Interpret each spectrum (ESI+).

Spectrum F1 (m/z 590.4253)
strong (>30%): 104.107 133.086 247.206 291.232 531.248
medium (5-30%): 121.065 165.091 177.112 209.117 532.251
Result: Ion formula C31H60NO9+; adduct and structure open. Likely class: Phenol ethers. Elutes at 6.4 min.
Peak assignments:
  291.232: C19H31O2+
  247.206: C17H27O+
  209.117: C12H17O3+
  165.091: C10H13O2+
  121.065: C8H9O+

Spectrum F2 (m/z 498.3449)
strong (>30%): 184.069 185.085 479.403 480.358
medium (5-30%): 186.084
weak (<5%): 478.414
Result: Best ion formula, uncertain: C24H51NO7P+. The selected precursor is its M+2 isotope peak. Elutes at 7.2 min.

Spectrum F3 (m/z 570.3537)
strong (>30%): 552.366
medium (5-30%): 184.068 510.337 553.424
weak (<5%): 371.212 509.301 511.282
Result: Best ion formula, uncertain: C30H53NO7P+. Some main peaks are unassigned, so the spectrum may be mixed. Elutes at 6.9 min.

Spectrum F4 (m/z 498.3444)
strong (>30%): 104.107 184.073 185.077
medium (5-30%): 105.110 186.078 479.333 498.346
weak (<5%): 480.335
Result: Best ion formula, uncertain: C24H51NO7P+. The selected precursor is its M+2 isotope peak. Elutes at 7.5 min.

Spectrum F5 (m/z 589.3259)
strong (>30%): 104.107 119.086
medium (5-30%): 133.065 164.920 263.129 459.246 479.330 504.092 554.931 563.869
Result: By mass alone: 119.086 C9H11+, 104.107 C5H14NO+. Commonly read as 104.107 (choline), though other structures fit. Elutes at 7.5 min.

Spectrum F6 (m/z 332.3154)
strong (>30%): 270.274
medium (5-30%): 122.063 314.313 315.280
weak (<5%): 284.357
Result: Ion formula C19H42NO3+; adduct and structure open. This scan alone may not settle the call. Elutes at 6.8 min.

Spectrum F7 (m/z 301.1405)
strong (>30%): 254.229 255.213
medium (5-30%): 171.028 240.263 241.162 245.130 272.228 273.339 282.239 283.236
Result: Best ion formula, uncertain: C16H22NaO4+. This scan alone may not settle the call. Elutes at 7.1 min.

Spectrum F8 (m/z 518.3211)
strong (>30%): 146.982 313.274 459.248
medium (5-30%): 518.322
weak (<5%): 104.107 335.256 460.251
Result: A weak lead: LPC 16:0, C24H50NO7P, [M+Na]+. Elutes at 7.1 min.
Peak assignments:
  518.322: C24H50NNaO7P+ (precursor)
  459.248: C21H41NaO7P+ (C3H9N lost)
  313.274: C19H37O3+
  146.982: C2H5NaO4P+

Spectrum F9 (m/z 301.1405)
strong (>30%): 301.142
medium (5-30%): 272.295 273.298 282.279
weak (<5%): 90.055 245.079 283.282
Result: Ion formula C16H22NaO4+; adduct and structure open. Another ion of the same compound would help confirm this. Elutes at 8.3 min.

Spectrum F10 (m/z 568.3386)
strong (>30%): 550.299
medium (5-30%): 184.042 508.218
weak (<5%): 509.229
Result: Ion formula C30H51NO7P+; adduct and structure open. This scan alone may not settle the call. Some main peaks are unassigned, so the spectrum may be mixed. Elutes at 6.6 min.

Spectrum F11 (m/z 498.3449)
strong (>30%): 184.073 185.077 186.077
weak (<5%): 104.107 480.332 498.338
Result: Best ion formula, uncertain: C24H51NO7P+. The selected precursor is its M+2 isotope peak. Elutes at 7.2 min.

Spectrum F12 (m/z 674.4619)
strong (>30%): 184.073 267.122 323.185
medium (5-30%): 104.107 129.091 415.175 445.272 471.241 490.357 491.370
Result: By mass alone: 129.091 C7H13O2+, 104.107 C5H14NO+. Commonly read as 104.107 (choline), though other structures fit. Elutes at 8.0 min.

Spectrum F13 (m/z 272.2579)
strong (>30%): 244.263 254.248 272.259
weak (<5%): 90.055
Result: Likely formula C16H33NO2 ([M+H]+, ion C16H34NO2+). Elutes at 7.2 min.
Peak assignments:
  272.259: C16H34NO2+ (precursor)
  254.248: C16H32NO+ (H2O lost)
  244.263: C15H34NO+ (CO lost)

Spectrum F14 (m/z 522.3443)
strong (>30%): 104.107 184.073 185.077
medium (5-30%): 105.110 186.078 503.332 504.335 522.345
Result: Probably LPC 18:2, C26H50NO7P, as [M+H]+. The selected precursor is its M+2 isotope peak. Elutes at 6.8 min.

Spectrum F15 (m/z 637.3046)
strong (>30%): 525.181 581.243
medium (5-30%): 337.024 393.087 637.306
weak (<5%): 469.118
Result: Losses from the precursor: C4H8 to 581.243. Candidate ion formulas, none certain: C29H49O15+ 0.89. If right, neutral C29H48O15, [M+H]+. Assuming C29H49O15+: peaks explained: 581.243 C25H41O15+, 525.181 C21H33O15+, 469.118 C17H25O15+, 393.087 C11H21O15+, 337.024 C7H13O15+. Elutes at 7.9 min.

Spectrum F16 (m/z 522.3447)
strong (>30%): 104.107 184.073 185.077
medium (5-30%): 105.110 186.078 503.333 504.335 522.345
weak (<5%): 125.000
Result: Probably LPC 18:2, C26H50NO7P, as [M+H]+. The selected precursor is its M+2 isotope peak. Elutes at 6.7 min.

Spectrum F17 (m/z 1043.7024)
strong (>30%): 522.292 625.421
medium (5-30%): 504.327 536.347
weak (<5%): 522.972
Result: Ion formula C52H105N2O14P2+; adduct and structure open. This scan alone may not settle the call. Some main peaks are unassigned, so the spectrum may be mixed. Elutes at 7.7 min.

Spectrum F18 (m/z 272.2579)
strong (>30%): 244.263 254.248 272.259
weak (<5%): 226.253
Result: Likely formula C16H33NO2 ([M+H]+, ion C16H34NO2+). Elutes at 7.3 min.
Peak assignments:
  272.259: C16H34NO2+ (precursor)
  254.248: C16H32NO+ (H2O lost)
  244.263: C15H34NO+ (CO lost)

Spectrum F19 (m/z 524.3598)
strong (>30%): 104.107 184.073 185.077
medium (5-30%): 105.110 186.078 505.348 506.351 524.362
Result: Best ion formula, uncertain: C26H53NO7P+. Likely class: Glycerophospholipids. The selected precursor is its M+2 isotope peak. Elutes at 7.6 min.

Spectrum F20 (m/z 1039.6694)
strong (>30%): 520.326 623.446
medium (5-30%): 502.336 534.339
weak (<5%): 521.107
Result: Best ion formula, uncertain: C52H101N2O14P2+. This scan alone may not settle the call. Some main peaks are unassigned, so the spectrum may be mixed. Elutes at 6.8 min.

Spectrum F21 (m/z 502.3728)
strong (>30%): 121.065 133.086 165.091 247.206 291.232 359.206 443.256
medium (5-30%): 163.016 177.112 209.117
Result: Best ion formula, uncertain: C27H52NO7+. Elutes at 6.7 min.
Peak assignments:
  359.206: C18H31O7+
  247.206: C17H27O+
  209.117: C12H17O3+
  165.091: C10H13O2+
  121.065: C8H9O+

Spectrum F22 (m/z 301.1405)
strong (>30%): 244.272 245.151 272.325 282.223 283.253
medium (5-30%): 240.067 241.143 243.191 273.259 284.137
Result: Best ion formula, uncertain: C16H22NaO4+. Another ion of the same compound would help confirm this. Elutes at 8.0 min.

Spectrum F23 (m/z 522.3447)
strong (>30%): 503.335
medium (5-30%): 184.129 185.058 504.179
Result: Probably LPC 18:2, C26H50NO7P, as [M+H]+. The selected precursor is its M+2 isotope peak. Elutes at 6.7 min.

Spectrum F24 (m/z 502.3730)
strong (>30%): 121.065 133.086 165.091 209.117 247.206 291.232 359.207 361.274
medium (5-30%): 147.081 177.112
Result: Tentatively CCCCCCCCCc1ccc(OCCOCCOCCOCCOCCOCCO)cc1 or a related isomer (C27H48O7, [M+NH4]+). Likely class: Benzene and substituted derivatives. Elutes at 6.6 min.
Ranked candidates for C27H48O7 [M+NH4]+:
  CCCCCCCCCc1ccc(OCCOCCOCCOCCOCCOCCO)cc1 37%
  CCCCCCC(C)(C)c1ccc(OCCOCCOCCOCCOCCOCCO)cc1 29%
  CCC(C)CCC(CC)c1ccc(OCCOCCOCCOCCOCCOCCO)cc1 4%
  something else 30%
Peak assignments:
  359.207: C18H31O7+
  247.206: C17H27O+
  209.117: C12H17O3+
  165.091: C10H13O2+
  147.081: C10H11O+
  121.065: C8H9O+

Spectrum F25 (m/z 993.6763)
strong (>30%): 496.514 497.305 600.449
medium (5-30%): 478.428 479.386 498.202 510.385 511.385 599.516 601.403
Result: Best ion formula, uncertain: C48H101N2O14P2+. The selected precursor is its M+2 isotope peak. Elutes at 7.5 min.

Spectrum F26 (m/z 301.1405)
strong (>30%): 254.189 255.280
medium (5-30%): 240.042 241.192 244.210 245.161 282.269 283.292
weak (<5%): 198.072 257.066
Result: Best ion formula, uncertain: C16H22NaO4+. This scan alone may not settle the call. Elutes at 7.2 min.

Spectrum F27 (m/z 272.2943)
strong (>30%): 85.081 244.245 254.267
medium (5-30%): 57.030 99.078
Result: Best ion formula, uncertain: C17H38NO+. Elutes at 7.5 min.

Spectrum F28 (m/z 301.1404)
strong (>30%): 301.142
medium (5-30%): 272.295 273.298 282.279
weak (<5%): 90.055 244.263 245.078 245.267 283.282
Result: Ion formula C16H22NaO4+; adduct and structure open. Another ion of the same compound would help confirm this. Elutes at 8.2 min.

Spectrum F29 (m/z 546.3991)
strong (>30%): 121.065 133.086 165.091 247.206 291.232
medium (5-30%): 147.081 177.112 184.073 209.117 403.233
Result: Tentatively CCCCCCCCCc1ccc(OCCOCCOCCOCCOCCOCCOCCO)cc1 or a related isomer (C29H52O8, [M+NH4]+). Elutes at 6.5 min.
Ranked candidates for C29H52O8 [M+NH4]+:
  CCCCCCCCCc1ccc(OCCOCCOCCOCCOCCOCCOCCO)cc1 21%
  CCCCCCC(C)(C)c1ccc(OCCOCCOCCOCCOCCOCCOCCO)cc1 17%
  something else 62%
Peak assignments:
  403.233: C20H35O8+
  291.232: C19H31O2+
  247.206: C17H27O+
  209.117: C12H17O3+
  184.073: C9H12O4+•
  165.091: C10H13O2+
  147.081: C10H11O+
  121.065: C8H9O+

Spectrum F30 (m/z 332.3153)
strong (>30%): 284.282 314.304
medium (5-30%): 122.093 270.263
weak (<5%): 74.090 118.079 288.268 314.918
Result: Best ion formula, uncertain: C19H42NO3+. This scan alone may not settle the call. Elutes at 7.3 min.

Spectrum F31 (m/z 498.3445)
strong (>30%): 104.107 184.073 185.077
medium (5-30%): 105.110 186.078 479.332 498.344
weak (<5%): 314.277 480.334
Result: Ion formula C24H51NO7P+; adduct and structure open. Likely class: Glycerophospholipids. The selected precursor is its M+2 isotope peak. Elutes at 7.4 min.

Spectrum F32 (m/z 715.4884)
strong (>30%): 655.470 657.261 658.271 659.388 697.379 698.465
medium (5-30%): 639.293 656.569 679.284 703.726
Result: Losses from the precursor: NH3 to 698.465, C2H4O2 to 655.470. Elutes at 8.1 min.

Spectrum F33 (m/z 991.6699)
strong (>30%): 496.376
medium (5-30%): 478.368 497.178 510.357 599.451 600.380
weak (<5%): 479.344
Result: Ion formula C48H101N2O14P2+; adduct and structure open. This scan alone may not settle the call. Elutes at 7.4 min.
Peak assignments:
  600.380: C28H60NO8P2+
  599.451: C34H63O8+
  478.368: C32H48NO2+

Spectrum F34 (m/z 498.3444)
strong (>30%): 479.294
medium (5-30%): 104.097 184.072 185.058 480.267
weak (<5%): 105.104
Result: Best ion formula, uncertain: C24H51NO7P+. The selected precursor is its M+2 isotope peak. Elutes at 7.5 min.

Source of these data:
Organism: Homo sapiens
Material: plasma
Extract: modified Folch chloroform/methanol
Method: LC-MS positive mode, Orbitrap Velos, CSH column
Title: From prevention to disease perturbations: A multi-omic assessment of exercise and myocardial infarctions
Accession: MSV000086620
